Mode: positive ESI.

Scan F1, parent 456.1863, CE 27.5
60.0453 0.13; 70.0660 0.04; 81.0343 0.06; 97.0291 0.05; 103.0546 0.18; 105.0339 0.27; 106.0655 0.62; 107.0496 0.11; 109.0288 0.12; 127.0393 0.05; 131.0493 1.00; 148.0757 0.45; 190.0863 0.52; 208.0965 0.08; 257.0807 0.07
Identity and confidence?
C21H30NO10+; most likely C21H29NO10 as [M+H]+. No structure assigned.
Peaks:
  60.0453: C2H6NO+
  70.0660: C4H8N+
  81.0343: C5H5O+
  97.0291: C5H5O2+
  103.0546: C8H7+
  105.0339: C7H5O+
  106.0655: C7H8N+
  107.0496: C7H7O+
  109.0288: C6H5O2+
  127.0393: C6H7O3+
  131.0493: C9H7O+
  148.0757: C9H10NO+
  190.0863: C11H12NO2+
  208.0965: C11H14NO3+

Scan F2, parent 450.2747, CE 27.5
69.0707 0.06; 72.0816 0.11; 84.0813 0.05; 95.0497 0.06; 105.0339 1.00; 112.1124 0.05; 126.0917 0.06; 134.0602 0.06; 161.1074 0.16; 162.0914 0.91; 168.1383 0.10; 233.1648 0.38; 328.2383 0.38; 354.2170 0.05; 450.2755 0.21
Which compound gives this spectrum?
C27H36N3O3+; most likely C27H35N3O3 as [M+H]+. No structure assigned.
Peaks:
  69.0707: C5H9+
  72.0816: C4H10N+
  84.0813: C5H10N+
  95.0497: C6H7O+
  105.0339: C7H5O+
  112.1124: C7H14N+
  126.0917: C7H12NO+
  134.0602: C8H8NO+
  161.1074: C10H13N2+
  162.0914: C10H12NO+
  168.1383: C10H18NO+
  233.1648: C14H21N2O+
  328.2383: C20H30N3O+
  450.2755: C27H36N3O3+ (precursor)

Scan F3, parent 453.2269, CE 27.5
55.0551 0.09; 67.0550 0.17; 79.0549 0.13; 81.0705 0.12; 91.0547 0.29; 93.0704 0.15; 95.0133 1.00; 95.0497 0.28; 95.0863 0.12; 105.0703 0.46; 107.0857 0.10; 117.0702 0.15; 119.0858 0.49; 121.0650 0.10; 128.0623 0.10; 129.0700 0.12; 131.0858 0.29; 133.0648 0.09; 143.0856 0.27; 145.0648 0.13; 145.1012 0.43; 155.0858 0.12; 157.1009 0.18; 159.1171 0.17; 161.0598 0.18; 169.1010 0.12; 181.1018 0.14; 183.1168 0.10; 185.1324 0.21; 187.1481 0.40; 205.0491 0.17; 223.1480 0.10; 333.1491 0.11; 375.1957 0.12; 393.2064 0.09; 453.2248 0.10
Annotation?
Tentative composition C27H33O6+.
Peaks:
  55.0551: C4H7+
  67.0550: C5H7+
  79.0549: C6H7+
  81.0705: C6H9+
  91.0547: C7H7+
  93.0704: C7H9+
  95.0133: C5H3O2+
  95.0497: C6H7O+
  95.0863: C7H11+
  105.0703: C8H9+
  107.0857: C8H11+
  117.0702: C9H9+
  119.0858: C9H11+
  121.0650: C8H9O+
  128.0623: C10H8+•
  129.0700: C10H9+
  131.0858: C10H11+
  133.0648: C9H9O+
  143.0856: C11H11+
  145.0648: C10H9O+
  145.1012: C11H13+
  155.0858: C12H11+
  157.1009: C12H13+
  159.1171: C12H15+
  161.0598: C10H9O2+
  169.1010: C13H13+
  181.1018: C14H13+
  183.1168: C14H15+
  185.1324: C14H17+
  187.1481: C14H19+
  205.0491: C11H9O4+
  223.1480: C17H19+
  333.1491: C22H21O3+
  375.1957: C25H27O3+
  393.2064: C25H29O4+
  453.2248: C27H33O6+ (precursor)

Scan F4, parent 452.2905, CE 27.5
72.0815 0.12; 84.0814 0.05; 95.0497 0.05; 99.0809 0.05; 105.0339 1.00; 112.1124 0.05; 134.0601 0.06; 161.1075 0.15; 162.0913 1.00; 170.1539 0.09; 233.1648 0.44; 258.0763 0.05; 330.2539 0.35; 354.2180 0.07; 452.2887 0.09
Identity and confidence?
C27H38N3O3+; most likely C27H37N3O3 as [M+H]+. No structure assigned.
Peaks:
  72.0815: C4H10N+
  84.0814: C5H10N+
  95.0497: C6H7O+
  99.0809: C6H11O+
  105.0339: C7H5O+
  112.1124: C7H14N+
  134.0601: C8H8NO+
  161.1075: C10H13N2+
  162.0913: C10H12NO+
  170.1539: C10H20NO+
  233.1648: C14H21N2O+
  330.2539: C20H32N3O+
  354.2180: C21H28N3O2+
  452.2887: C27H38N3O3+ (precursor)

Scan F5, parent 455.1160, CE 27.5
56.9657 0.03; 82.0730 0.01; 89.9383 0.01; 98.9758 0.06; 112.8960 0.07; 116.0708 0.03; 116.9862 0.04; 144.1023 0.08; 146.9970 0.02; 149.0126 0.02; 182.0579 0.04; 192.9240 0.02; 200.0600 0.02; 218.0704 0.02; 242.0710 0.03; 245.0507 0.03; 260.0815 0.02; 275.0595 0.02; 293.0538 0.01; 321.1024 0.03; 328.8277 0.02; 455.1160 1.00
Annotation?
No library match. No confident formula. By mass alone: 144.1023 C7H14NO2+, 116.0708 C5H10NO2+.

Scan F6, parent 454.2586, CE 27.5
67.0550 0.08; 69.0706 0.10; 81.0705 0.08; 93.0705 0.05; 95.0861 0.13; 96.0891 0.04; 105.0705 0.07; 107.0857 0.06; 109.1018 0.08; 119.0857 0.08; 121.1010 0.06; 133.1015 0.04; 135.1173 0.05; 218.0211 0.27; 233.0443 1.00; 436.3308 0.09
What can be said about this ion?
Tentative composition C27H36NO5+.
Peaks:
  67.0550: C5H7+
  69.0706: C5H9+
  81.0705: C6H9+
  93.0705: C7H9+
  95.0861: C7H11+
  105.0705: C8H9+
  107.0857: C8H11+
  109.1018: C8H13+
  119.0857: C9H11+
  121.1010: C9H13+
  133.1015: C10H13+
  135.1173: C10H15+
  218.0211: C11H6O5+•
  233.0443: C12H9O5+

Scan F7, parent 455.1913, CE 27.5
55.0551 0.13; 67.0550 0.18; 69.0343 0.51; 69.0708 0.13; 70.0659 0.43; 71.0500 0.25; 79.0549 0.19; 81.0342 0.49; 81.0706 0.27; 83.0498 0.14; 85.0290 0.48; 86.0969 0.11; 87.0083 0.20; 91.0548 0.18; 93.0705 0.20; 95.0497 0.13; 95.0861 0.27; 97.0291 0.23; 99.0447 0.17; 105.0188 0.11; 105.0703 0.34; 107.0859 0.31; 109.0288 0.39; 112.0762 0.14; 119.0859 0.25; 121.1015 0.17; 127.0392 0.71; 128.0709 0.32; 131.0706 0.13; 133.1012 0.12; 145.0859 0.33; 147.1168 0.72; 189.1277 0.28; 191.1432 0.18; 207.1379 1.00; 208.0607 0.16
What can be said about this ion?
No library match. No confident formula. By mass alone: 147.1168 C11H15+, 145.0859 C7H13O3+, 133.1012 C10H13+, 131.0706 C6H11O3+, 128.0709 C6H10NO2+, 127.0392 C6H7O3+, 121.1015 C9H13+, 119.0859 C9H11+, 112.0762 C6H10NO+, 109.0288 C6H5O2+, 107.0859 C8H11+, 105.0703 C8H9+, 105.0188 C3H5O4+, 95.0861 C7H11+, 95.0497 C6H7O+, 93.0705 C7H9+, 91.0548 C7H7+, 87.0083 C3H3O3+, 86.0969 C5H12N+.

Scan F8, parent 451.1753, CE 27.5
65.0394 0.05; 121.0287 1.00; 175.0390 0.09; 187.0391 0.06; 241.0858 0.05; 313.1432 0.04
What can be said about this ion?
Tentative composition C26H27O7+.
Peaks:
  65.0394: C5H5+
  121.0287: C7H5O2+
  175.0390: C10H7O3+
  187.0391: C11H7O3+
  241.0858: C15H13O3+
  313.1432: C19H21O4+

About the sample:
Species named by the depositors: Citrus trifoliata
MS platform: Q Exactive
Title: Reference metabolome of Citrus trifoliata, several tissues, redundant spectra removed
